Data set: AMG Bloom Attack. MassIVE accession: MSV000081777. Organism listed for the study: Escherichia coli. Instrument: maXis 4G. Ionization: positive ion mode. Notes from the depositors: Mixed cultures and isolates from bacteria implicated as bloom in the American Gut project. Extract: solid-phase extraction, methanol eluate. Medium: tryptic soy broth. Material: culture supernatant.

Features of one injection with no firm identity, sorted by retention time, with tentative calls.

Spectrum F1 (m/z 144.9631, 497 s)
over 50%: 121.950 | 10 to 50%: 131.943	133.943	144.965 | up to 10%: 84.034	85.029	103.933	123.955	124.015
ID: Reads as inorganic or metal-containing ion.

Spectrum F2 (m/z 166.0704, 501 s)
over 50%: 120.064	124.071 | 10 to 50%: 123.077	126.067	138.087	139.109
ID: Neutral losses: CH2O2 to 120.064. Small ions: 120.064 C4H10NO3+. No formula scored well. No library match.

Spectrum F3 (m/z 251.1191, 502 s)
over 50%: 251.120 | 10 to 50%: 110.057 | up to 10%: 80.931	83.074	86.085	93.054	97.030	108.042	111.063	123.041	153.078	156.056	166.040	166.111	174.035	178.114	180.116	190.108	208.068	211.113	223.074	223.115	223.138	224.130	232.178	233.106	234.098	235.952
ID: Neutral losses: H2O to 233.106. Small ions: 93.054 C3H9O3+. No formula scored well. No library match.

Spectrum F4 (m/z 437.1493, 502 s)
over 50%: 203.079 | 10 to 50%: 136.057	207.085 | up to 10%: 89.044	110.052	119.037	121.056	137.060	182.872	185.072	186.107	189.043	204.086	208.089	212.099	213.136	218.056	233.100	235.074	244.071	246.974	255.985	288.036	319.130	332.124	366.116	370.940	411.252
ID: Candidate ion formulas, none certain: C19H25N4O6S+ (90% of fragment height). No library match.

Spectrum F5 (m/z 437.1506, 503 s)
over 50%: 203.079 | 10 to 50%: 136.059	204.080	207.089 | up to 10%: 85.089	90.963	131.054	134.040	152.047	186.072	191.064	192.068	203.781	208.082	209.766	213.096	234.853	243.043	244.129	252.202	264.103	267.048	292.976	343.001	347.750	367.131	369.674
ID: Candidate ion formulas, none certain: C15H25N4O11+ (79% of fragment height). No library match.

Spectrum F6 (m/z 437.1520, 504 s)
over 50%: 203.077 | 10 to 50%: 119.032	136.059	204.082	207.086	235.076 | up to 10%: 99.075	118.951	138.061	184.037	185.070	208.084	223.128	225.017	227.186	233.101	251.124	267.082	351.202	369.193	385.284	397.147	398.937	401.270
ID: Candidate ion formulas, none certain: C15H25N4O11+ (83% of fragment height). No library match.

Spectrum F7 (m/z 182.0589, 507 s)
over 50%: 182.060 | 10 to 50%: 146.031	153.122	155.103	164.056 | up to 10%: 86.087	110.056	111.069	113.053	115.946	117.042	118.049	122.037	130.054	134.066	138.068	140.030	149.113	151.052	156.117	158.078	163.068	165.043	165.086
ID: Neutral losses: CO2 to 138.068, C2H4O2 to 122.037. Small ions: 118.049 C4H8NO3+. No formula scored well. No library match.

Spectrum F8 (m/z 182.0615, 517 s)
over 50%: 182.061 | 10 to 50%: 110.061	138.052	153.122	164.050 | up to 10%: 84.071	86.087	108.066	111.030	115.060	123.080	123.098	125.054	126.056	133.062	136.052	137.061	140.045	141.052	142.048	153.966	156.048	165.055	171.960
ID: Neutral losses: H2O to 164.050. No formula scored well. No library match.

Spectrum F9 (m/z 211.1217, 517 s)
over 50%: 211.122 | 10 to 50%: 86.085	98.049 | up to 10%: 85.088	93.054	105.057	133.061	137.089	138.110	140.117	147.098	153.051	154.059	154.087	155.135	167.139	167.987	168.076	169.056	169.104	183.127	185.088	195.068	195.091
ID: Neutral losses: CO to 183.127. No formula scored well. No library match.

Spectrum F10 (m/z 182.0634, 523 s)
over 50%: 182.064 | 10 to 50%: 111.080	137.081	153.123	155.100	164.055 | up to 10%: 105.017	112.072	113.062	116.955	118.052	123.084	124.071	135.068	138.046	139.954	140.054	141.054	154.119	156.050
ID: Neutral losses: C2H2O to 140.054. Small ions: 105.017 C3H5O4+. No formula scored well. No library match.

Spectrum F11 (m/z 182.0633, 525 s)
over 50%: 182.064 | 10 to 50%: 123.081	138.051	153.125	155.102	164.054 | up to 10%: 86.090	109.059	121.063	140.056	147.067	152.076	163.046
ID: Ion formula probably C9H12NOS+.

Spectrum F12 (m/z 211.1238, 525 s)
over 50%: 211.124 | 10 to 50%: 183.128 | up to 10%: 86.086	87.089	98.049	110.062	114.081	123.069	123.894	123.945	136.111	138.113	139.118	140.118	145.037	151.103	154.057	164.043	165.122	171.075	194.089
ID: Neutral losses: CO to 183.128, C2H4O2 to 151.103. No formula scored well. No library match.

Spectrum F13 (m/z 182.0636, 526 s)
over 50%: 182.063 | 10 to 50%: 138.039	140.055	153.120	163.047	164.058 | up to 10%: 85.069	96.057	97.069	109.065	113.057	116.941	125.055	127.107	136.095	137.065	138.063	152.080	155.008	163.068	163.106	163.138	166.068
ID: No formula scored well. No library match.

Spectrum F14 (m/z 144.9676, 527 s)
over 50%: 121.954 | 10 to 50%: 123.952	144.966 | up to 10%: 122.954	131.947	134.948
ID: Reads as inorganic or metal-containing ion.

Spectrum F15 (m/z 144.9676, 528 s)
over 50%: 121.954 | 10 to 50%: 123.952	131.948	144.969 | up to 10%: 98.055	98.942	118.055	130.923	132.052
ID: Reads as inorganic or metal-containing ion.

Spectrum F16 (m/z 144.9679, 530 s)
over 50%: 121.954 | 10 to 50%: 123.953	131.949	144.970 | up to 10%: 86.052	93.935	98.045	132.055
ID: Reads as inorganic or metal-containing ion.

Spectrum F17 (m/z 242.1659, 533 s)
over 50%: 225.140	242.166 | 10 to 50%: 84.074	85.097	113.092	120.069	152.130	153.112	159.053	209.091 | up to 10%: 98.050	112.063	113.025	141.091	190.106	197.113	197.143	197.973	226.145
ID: Neutral losses: NH3 to 225.140. Candidate ion formulas, none certain: C15H20N3+ (37% of fragment height). If right, neutral C15H19N3, [M+H]+. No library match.

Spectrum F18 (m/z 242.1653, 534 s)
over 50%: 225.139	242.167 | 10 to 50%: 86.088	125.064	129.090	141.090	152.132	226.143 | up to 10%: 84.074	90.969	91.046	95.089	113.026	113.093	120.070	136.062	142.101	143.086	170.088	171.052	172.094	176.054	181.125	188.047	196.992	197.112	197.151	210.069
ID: Neutral losses: NH3 to 225.139. Candidate ion formulas, none certain: C15H20N3+ (23% of fragment height). If right, neutral C15H19N3, [M+H]+. Assuming C15H20N3+: main product ions: 225.139 C15H17N2+, 143.086 C11H11+. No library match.

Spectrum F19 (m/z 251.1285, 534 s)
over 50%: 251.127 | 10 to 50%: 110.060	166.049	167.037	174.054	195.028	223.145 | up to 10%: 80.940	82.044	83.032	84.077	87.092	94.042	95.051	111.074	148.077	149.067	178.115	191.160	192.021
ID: Small ions: 95.051 C6H7O+, 87.092 C4H11N2+. No formula scored well. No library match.
